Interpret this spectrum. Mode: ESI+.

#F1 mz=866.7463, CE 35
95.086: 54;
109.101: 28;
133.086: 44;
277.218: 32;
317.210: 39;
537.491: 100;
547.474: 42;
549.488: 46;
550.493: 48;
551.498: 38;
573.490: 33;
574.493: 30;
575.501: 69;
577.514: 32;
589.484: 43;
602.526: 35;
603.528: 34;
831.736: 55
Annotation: Ion formula probably C52H100NO8+. This scan alone may not settle the call. The spectrum may be mixed. RT 614 s.

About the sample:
Mass spectrometer: Obitrap ID-X Tribrid
Method: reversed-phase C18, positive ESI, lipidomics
Run type: pooled QC
Sample: material: Bone
Dataset: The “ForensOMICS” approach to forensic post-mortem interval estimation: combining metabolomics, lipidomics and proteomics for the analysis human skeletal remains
